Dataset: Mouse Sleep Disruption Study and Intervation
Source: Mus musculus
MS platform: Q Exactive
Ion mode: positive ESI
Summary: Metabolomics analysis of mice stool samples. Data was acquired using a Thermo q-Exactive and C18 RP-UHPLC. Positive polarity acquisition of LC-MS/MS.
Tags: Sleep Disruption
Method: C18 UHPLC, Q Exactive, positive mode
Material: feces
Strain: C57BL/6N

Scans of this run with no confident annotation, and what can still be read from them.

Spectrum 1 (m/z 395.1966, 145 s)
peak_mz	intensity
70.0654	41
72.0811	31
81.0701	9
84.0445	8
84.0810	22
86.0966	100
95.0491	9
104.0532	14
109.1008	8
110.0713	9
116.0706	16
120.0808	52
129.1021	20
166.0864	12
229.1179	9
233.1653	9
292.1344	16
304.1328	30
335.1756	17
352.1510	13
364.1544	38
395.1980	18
Losses from the precursor: CH5N to 364.1544, C2H4O2 to 335.1756, C3H9NO2 to 304.1328. Low-mass fragments fit 120.0808 C8H10N+, 116.0706 C5H10NO2+, 109.1008 C8H13+, 86.0966 C5H12N+, 84.0810 C5H10N+, 84.0445 C4H6NO+, 81.0701 C6H9+, 72.0811 C4H10N+, 70.0654 C4H8N+. Commonly read as 120.0808 (phenylalanine immonium), 86.0966 (leucine or isoleucine immonium), 84.0810 (lysine or pipecolate immonium), though other structures fit. Candidate ion formulas, none certain: C23H27N2O4+ (score 0.41, explains 89%).

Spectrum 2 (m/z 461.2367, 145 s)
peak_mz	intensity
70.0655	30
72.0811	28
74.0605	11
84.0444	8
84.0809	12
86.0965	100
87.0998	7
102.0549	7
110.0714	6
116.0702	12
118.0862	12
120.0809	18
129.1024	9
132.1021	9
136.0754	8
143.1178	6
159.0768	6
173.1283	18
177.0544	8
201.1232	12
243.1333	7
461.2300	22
Low-mass fragments fit 120.0809 C8H10N+, 118.0862 C5H12NO2+, 116.0702 C5H10NO2+, 102.0549 C4H8NO2+, 86.0965 C5H12N+, 84.0809 C5H10N+, 84.0444 C4H6NO+, 74.0605 C3H8NO+, 72.0811 C4H10N+, 70.0655 C4H8N+. Commonly read as 120.0809 (phenylalanine immonium), 86.0965 (leucine or isoleucine immonium), 70.0655 (proline immonium), though other structures fit.

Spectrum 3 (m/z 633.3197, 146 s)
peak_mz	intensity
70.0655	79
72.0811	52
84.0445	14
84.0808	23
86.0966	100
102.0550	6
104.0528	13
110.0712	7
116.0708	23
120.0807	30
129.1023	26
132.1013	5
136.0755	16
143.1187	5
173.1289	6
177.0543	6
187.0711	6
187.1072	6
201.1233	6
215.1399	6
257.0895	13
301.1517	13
Low-mass fragments fit 143.1187 C7H15N2O+, 120.0807 C8H10N+, 116.0708 C5H10NO2+, 102.0550 C4H8NO2+, 86.0966 C5H12N+, 84.0808 C5H10N+, 84.0445 C4H6NO+, 72.0811 C4H10N+, 70.0655 C4H8N+. Commonly read as 120.0807 (phenylalanine immonium), 86.0966 (leucine or isoleucine immonium), 84.0808 (lysine or pipecolate immonium), though other structures fit.

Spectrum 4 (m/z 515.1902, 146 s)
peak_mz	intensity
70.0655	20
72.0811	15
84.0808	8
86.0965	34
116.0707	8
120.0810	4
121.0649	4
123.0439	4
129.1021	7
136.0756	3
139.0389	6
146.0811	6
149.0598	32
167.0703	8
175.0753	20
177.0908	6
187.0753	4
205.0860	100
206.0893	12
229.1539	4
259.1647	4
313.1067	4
Low-mass fragments fit 146.0811 C6H12NO3+, 116.0707 C5H10NO2+, 86.0965 C5H12N+, 84.0808 C5H10N+, 72.0811 C4H10N+, 70.0655 C4H8N+. Commonly read as 86.0965 (leucine or isoleucine immonium), 70.0655 (proline immonium), though other structures fit.

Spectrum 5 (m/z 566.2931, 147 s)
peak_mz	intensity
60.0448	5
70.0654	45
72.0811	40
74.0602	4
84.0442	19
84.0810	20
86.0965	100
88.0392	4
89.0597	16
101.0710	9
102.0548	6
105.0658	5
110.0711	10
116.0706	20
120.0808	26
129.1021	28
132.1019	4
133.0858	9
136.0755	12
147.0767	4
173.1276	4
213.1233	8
Low-mass fragments fit 120.0808 C8H10N+, 116.0706 C5H10NO2+, 102.0548 C4H8NO2+, 101.0710 C4H9N2O+, 89.0597 C4H9O2+, 86.0965 C5H12N+, 84.0810 C5H10N+, 84.0442 C4H6NO+, 72.0811 C4H10N+, 70.0654 C4H8N+. Commonly read as 120.0808 (phenylalanine immonium), 89.0597 (polyethylene glycol unit), 86.0965 (leucine or isoleucine immonium), though other structures fit.

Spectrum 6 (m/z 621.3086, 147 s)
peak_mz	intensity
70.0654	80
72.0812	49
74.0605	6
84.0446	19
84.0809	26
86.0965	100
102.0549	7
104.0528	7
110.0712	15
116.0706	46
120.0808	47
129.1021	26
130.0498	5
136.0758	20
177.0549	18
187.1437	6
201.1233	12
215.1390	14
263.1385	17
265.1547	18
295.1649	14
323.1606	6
Tentative composition C30H45N4O10+. This ion alone may not settle the call.
Fragment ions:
70.0654 C4H8N+
72.0812 C4H10N+
74.0605 C3H8NO+
84.0446 C4H6NO+
84.0809 C5H10N+
86.0965 C5H12N+
102.0549 C4H8NO2+
110.0712 C5H8N3+
116.0706 C5H10NO2+
120.0808 C8H10N+
129.1021 C6H13N2O+
130.0498 C5H8NO3+
136.0758 C8H10NO+
177.0549 C10H9O3+
187.1437 C9H19N2O2+
201.1233 C9H17N2O3+
215.1390 C10H19N2O3+
263.1385 C14H19N2O3+
265.1547 C14H21N2O3+
295.1649 C15H23N2O4+
323.1606 C16H23N2O5+

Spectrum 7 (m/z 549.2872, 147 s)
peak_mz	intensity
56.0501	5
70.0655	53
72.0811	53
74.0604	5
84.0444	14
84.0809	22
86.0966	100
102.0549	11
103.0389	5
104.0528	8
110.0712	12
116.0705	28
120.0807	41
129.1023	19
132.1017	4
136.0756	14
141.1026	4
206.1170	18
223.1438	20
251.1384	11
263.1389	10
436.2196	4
C27H41N4O8+; most likely C27H40N4O8 as [M+H]+. No structure assigned.
Fragment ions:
56.0501 C3H6N+
70.0655 C4H8N+
72.0811 C4H10N+
74.0604 C3H8NO+
84.0444 C4H6NO+
84.0809 C5H10N+
86.0966 C5H12N+
102.0549 C4H8NO2+
103.0389 C4H7O3+
110.0712 C5H8N3+
116.0705 C5H10NO2+
120.0807 C8H10N+
129.1023 C6H13N2O+
132.1017 C6H14NO2+
136.0756 C8H10NO+
206.1170 C12H16NO2+
223.1438 C12H19N2O2+
251.1384 C13H19N2O3+
263.1389 C14H19N2O3+

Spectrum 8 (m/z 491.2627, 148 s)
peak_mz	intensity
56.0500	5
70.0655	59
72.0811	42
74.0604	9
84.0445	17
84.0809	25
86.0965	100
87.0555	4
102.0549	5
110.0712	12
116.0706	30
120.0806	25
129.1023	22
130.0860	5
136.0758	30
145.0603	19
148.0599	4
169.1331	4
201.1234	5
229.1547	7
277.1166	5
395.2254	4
Low-mass fragments fit 145.0603 C5H9N2O3+, 120.0806 C8H10N+, 116.0706 C5H10NO2+, 102.0549 C4H8NO2+, 86.0965 C5H12N+, 84.0809 C5H10N+, 84.0445 C4H6NO+, 74.0604 C3H8NO+, 72.0811 C4H10N+, 70.0655 C4H8N+. Commonly read as 120.0806 (phenylalanine immonium), 86.0965 (leucine or isoleucine immonium), 84.0809 (lysine or pipecolate immonium), though other structures fit.

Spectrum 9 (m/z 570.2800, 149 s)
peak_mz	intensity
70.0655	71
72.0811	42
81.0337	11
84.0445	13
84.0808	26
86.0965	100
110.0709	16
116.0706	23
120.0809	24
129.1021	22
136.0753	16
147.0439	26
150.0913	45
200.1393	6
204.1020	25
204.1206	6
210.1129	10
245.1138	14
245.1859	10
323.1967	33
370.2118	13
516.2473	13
Losses from the precursor: 3 H2O to 516.2473. Low-mass fragments fit 120.0809 C8H10N+, 116.0706 C5H10NO2+, 86.0965 C5H12N+, 84.0808 C5H10N+, 84.0445 C4H6NO+, 72.0811 C4H10N+, 70.0655 C4H8N+. Commonly read as 120.0809 (phenylalanine immonium), 86.0965 (leucine or isoleucine immonium), 84.0808 (lysine or pipecolate immonium), though other structures fit.

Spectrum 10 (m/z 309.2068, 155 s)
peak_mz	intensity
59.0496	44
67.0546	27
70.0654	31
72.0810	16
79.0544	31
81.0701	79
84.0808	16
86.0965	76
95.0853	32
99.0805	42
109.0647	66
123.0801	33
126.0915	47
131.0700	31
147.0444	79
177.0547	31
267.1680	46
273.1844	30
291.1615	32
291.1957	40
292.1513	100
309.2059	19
Losses from the precursor: H2O to 291.1957, 2 H2O to 273.1844. Low-mass fragments fit 95.0853 C7H11+, 86.0965 C5H12N+, 84.0808 C5H10N+, 81.0701 C6H9+, 79.0544 C6H7+, 72.0810 C4H10N+, 70.0654 C4H8N+, 67.0546 C5H7+, 59.0496 C3H7O+. Commonly read as 86.0965 (leucine or isoleucine immonium), 84.0808 (lysine or pipecolate immonium), 70.0654 (proline immonium), though other structures fit.

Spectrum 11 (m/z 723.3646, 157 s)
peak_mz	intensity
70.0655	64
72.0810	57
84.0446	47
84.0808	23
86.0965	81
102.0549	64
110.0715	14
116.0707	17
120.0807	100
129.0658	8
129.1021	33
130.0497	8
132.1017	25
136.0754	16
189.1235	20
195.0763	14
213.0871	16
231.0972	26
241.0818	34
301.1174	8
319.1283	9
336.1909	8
Low-mass fragments fit 130.0497 C5H8NO3+, 120.0807 C8H10N+, 116.0707 C5H10NO2+, 102.0549 C4H8NO2+, 86.0965 C5H12N+, 84.0808 C5H10N+, 84.0446 C4H6NO+, 72.0810 C4H10N+, 70.0655 C4H8N+. Commonly read as 120.0807 (phenylalanine immonium), 86.0965 (leucine or isoleucine immonium), 84.0808 (lysine or pipecolate immonium), though other structures fit.

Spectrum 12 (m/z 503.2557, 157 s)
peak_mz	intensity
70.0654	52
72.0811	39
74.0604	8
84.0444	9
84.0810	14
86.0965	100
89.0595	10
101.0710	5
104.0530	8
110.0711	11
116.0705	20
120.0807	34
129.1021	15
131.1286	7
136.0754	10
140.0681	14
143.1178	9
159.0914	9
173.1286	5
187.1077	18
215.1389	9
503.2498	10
Low-mass fragments fit 159.0914 C10H11N2+, 131.1286 C5H15N4+, 120.0807 C8H10N+, 116.0705 C5H10NO2+, 89.0595 C4H9O2+, 86.0965 C5H12N+, 84.0810 C5H10N+, 84.0444 C4H6NO+, 74.0604 C3H8NO+, 72.0811 C4H10N+, 70.0654 C4H8N+. Commonly read as 120.0807 (phenylalanine immonium), 86.0965 (leucine or isoleucine immonium), 70.0654 (proline immonium), though other structures fit. Candidate ion formulas, none certain: C18H39N4O12+ (score 0.08, explains 97%).

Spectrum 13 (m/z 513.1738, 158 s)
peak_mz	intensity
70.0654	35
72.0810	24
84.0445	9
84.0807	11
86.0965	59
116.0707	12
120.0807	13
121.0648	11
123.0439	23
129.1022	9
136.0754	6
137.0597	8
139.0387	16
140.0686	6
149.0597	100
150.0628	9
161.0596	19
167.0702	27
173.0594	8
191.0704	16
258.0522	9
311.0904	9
Low-mass fragments fit 120.0807 C8H10N+, 116.0707 C5H10NO2+, 86.0965 C5H12N+, 84.0807 C5H10N+, 84.0445 C4H6NO+, 72.0810 C4H10N+, 70.0654 C4H8N+. Commonly read as 86.0965 (leucine or isoleucine immonium), 70.0654 (proline immonium), though other structures fit.

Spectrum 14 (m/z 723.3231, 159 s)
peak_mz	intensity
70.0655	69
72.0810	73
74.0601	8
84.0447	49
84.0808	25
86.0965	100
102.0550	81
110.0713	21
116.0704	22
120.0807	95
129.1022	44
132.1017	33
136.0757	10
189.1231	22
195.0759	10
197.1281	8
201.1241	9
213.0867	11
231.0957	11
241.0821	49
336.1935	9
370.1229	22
Low-mass fragments fit 120.0807 C8H10N+, 116.0704 C5H10NO2+, 102.0550 C4H8NO2+, 86.0965 C5H12N+, 84.0808 C5H10N+, 84.0447 C4H6NO+, 74.0601 C3H8NO+, 72.0810 C4H10N+, 70.0655 C4H8N+. Commonly read as 120.0807 (phenylalanine immonium), 86.0965 (leucine or isoleucine immonium), 84.0808 (lysine or pipecolate immonium), though other structures fit.

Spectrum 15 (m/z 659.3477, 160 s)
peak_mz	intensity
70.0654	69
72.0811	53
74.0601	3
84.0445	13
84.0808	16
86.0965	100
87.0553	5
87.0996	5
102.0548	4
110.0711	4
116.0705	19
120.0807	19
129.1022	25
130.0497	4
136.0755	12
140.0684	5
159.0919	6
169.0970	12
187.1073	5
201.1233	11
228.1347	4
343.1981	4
Low-mass fragments fit 120.0807 C8H10N+, 116.0705 C5H10NO2+, 87.0553 C3H7N2O+, 86.0965 C5H12N+, 84.0808 C5H10N+, 84.0445 C4H6NO+, 72.0811 C4H10N+, 70.0654 C4H8N+. Commonly read as 120.0807 (phenylalanine immonium), 86.0965 (leucine or isoleucine immonium), 84.0808 (lysine or pipecolate immonium), though other structures fit. Candidate ion formulas, none certain: C40H48N2NaO5+ (score 0.11, explains 97%).

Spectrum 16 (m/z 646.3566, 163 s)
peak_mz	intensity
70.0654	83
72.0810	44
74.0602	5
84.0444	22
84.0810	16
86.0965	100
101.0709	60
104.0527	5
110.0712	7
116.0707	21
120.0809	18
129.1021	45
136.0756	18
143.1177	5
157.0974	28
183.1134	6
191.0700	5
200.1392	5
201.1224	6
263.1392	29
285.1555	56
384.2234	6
Low-mass fragments fit 120.0809 C8H10N+, 116.0707 C5H10NO2+, 101.0709 C4H9N2O+, 86.0965 C5H12N+, 84.0810 C5H10N+, 84.0444 C4H6NO+, 72.0810 C4H10N+, 70.0654 C4H8N+. Commonly read as 120.0809 (phenylalanine immonium), 86.0965 (leucine or isoleucine immonium), 84.0810 (lysine or pipecolate immonium), though other structures fit.

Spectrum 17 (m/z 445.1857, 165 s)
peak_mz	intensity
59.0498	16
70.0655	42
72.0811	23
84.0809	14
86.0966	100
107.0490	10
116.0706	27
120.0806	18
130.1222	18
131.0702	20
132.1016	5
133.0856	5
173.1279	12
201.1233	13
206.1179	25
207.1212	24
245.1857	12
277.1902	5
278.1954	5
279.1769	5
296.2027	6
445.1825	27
Low-mass fragments fit 120.0806 C8H10N+, 116.0706 C5H10NO2+, 86.0966 C5H12N+, 84.0809 C5H10N+, 72.0811 C4H10N+, 70.0655 C4H8N+, 59.0498 C3H7O+. Commonly read as 120.0806 (phenylalanine immonium), 86.0966 (leucine or isoleucine immonium), 70.0655 (proline immonium), though other structures fit.

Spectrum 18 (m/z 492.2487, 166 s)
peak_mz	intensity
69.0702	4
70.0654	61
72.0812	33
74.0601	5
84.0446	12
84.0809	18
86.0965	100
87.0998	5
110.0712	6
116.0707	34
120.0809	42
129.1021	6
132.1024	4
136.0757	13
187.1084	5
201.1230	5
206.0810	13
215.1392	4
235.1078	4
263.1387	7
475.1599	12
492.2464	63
Low-mass fragments fit 120.0809 C8H10N+, 116.0707 C5H10NO2+, 86.0965 C5H12N+, 84.0809 C5H10N+, 84.0446 C4H6NO+, 72.0812 C4H10N+, 70.0654 C4H8N+. Commonly read as 120.0809 (phenylalanine immonium), 86.0965 (leucine or isoleucine immonium), 84.0809 (lysine or pipecolate immonium), though other structures fit.

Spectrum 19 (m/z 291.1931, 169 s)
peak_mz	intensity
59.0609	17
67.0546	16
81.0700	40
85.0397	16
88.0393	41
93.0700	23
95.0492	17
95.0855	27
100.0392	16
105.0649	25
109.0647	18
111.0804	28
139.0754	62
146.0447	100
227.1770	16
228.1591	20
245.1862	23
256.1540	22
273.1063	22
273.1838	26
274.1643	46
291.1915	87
Losses from the precursor: H2O to 273.1838, CH2O2 + H2O to 227.1770. Low-mass fragments fit 100.0392 C4H6NO2+, 95.0855 C7H11+, 93.0700 C7H9+, 88.0393 C3H6NO2+, 85.0397 C3H5N2O+, 81.0700 C6H9+, 67.0546 C5H7+, 59.0609 C2H7N2+.

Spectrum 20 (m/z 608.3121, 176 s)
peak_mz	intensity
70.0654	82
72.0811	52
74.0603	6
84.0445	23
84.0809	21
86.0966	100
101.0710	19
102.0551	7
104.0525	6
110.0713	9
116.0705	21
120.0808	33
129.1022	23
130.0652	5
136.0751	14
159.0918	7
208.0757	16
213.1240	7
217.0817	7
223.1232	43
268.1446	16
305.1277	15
Low-mass fragments fit 130.0652 C9H8N+, 120.0808 C8H10N+, 116.0705 C5H10NO2+, 102.0551 C4H8NO2+, 101.0710 C4H9N2O+, 86.0966 C5H12N+, 84.0809 C5H10N+, 84.0445 C4H6NO+, 74.0603 C3H8NO+, 72.0811 C4H10N+, 70.0654 C4H8N+. Commonly read as 120.0808 (phenylalanine immonium), 86.0966 (leucine or isoleucine immonium), 84.0809 (lysine or pipecolate immonium), though other structures fit.

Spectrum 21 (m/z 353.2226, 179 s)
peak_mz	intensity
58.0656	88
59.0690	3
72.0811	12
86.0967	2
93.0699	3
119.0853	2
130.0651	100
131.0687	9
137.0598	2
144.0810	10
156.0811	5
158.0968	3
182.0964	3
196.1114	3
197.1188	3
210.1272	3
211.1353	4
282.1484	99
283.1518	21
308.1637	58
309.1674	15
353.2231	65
Tentative composition C22H29N2O2+.
Fragment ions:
58.0656 C3H8N+
72.0811 C4H10N+
130.0651 C9H8N+
144.0810 C10H10N+
156.0811 C11H10N+
282.1484 C18H20NO2+
308.1637 C20H22NO2+
353.2231 C22H29N2O2+ precursor

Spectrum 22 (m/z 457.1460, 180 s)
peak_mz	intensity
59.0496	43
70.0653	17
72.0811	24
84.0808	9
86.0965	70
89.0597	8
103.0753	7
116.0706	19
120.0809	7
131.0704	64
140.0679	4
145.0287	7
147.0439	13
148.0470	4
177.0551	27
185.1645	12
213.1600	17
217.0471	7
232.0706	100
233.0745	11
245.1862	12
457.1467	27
Low-mass fragments fit 120.0809 C8H10N+, 116.0706 C5H10NO2+, 89.0597 C4H9O2+, 86.0965 C5H12N+, 84.0808 C5H10N+, 72.0811 C4H10N+, 70.0653 C4H8N+, 59.0496 C3H7O+. Commonly read as 86.0965 (leucine or isoleucine immonium), 70.0653 (proline immonium), though other structures fit. Candidate ion formulas, none certain: C19H25N2O11+ (score 0.24, explains 96%).
